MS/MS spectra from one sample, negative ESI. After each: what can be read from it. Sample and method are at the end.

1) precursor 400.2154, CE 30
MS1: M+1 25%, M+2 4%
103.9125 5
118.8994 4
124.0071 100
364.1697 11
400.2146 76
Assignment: Tentative composition C20H34NO5S-. Confidence 0.78. Retention 325 s.
Assigned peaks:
- 400.2146: precursor
- 364.1697: C20H28O4S-•
- 124.0071: C2H6NO3S-

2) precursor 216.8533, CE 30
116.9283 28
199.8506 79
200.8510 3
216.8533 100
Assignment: Reads as inorganic or metal-containing ion. Confidence 0.80. Retention 325 s.

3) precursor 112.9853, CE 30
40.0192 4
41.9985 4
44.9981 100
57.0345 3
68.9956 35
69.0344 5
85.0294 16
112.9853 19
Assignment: Ion formula C2F3O2-; adduct and structure open. Some main peaks are unassigned, so the spectrum may be mixed. Retention 323 s.

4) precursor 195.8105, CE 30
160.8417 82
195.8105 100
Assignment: Reads as inorganic or metal-containing ion. This scan alone may not settle the call. Confidence 0.66. Retention 323 s.

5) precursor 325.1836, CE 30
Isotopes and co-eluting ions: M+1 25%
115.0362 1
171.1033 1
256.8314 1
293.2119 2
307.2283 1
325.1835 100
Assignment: Tentative composition C18H29O3S-. This scan alone may not settle the call. Retention 324 s.

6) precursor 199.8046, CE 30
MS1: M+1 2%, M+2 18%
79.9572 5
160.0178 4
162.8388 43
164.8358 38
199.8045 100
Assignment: Reads as inorganic or metal-containing ion. Confidence 0.80. Retention 323 s.

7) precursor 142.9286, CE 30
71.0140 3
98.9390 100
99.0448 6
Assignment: Reads as inorganic or metal-containing ion. Confidence 0.80. Retention 322 s.

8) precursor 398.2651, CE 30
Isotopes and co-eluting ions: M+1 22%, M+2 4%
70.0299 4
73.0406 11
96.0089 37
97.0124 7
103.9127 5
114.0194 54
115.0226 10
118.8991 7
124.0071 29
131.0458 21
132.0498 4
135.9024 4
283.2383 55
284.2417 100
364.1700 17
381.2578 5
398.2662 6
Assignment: Ion formula C20H36N3O5-; adduct and structure open. Confidence 0.99. Retention 322 s.
Assigned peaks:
- 398.2662: precursor
- 283.2383: C16H31N2O2- (C4H5NO3 lost)
- 131.0458: C4H7N2O3-
- 114.0194: C4H4NO3-
- 96.0089: C4H2NO2-
- 73.0406: C2H5N2O-
- 70.0299: C3H4NO-

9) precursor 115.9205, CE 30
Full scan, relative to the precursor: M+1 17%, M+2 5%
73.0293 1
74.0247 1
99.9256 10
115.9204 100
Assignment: Reads as inorganic or metal-containing ion. This scan alone may not settle the call. Confidence 0.78. Retention 323 s.

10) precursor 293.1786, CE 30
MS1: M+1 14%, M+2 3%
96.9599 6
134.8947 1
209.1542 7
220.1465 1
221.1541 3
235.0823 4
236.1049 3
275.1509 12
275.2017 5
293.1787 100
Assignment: C14H29O4S-; most likely C14H30O4S as [M-H]-. No structure assigned. Retention 324 s.

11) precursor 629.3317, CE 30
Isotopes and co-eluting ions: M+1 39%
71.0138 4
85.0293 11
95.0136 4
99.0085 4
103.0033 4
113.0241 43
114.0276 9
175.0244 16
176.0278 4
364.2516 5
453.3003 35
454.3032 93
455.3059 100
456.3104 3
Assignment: Precursor loses C6H8O6 to 453.3003. No formula scored well. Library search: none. Retention 325 s.

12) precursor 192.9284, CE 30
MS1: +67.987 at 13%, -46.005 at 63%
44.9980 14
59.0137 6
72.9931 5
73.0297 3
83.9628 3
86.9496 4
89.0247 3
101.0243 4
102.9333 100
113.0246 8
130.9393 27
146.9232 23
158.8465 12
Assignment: Reads as inorganic or metal-containing ion. Confidence 0.80. Retention 322 s.

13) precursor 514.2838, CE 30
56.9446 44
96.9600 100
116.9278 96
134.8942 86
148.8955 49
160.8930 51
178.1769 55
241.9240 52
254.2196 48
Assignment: Tentative composition C26H44NO7S-. Possibly formed in the source. Some main peaks are unassigned, so the spectrum may be mixed. Retention 323 s.

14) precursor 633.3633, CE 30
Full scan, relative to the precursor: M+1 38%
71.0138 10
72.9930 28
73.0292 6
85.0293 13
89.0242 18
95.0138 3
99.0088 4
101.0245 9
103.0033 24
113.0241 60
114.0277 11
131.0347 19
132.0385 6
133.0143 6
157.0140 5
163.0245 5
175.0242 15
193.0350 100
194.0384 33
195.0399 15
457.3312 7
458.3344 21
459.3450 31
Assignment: C35H53O10-; most likely C35H54O10 as [M-H]-. No structure assigned. Confidence 0.87. Retention 322 s.
Assigned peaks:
- 457.3312: C29H45O4- (C6H8O6 lost)
- 193.0350: C6H9O7-
- 175.0242: C6H7O6-
- 163.0245: C5H7O6-
- 157.0140: C6H5O5-
- 133.0143: C4H5O5-
- 131.0347: C5H7O4-
- 113.0241: C5H5O3-
- 103.0033: C3H3O4-
- 101.0245: C4H5O3-
- 89.0242: C3H5O3-
- 85.0293: C4H5O2-
- 73.0292: C3H5O2-
- 72.9930: C2HO3-
- 71.0138: C3H3O2-

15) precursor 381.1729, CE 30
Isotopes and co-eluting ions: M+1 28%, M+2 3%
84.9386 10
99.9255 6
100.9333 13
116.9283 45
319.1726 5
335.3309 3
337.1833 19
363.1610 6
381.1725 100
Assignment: Reads as chromium adduct ion (CrC18H33O5-). Confidence 0.50. Retention 324 s.

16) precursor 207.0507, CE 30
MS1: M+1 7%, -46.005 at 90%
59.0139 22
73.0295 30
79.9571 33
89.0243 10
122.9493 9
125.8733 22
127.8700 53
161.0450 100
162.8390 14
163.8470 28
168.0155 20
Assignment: Ion formula C7H11O7-; adduct and structure open. Some main peaks are unassigned, so the spectrum may be mixed. Retention 323 s.

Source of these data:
Source: Mus musculus
Instrument: Thermo Orbitrap Exploris 120
Study design: Young mice were gavaged with sodium fluoride at low or high dose or with saline for 8 weeks to test how fluoride affects the intestinal barrier and gut microbiota. Ileal contents were profiled by untargeted metabolomics to link metabolite changes to barrier and cytoskeleton effects.
Preparation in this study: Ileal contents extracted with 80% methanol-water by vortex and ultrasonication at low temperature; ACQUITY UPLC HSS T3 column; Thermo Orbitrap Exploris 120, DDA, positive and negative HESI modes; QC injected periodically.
Treatment: sodium fluoride (gavage)
Extract: 80% methanol-water
Material: ileal contents
Strain: C57BL/6J
Time: 8 weeks
Dose: 24 mg/kg
Title: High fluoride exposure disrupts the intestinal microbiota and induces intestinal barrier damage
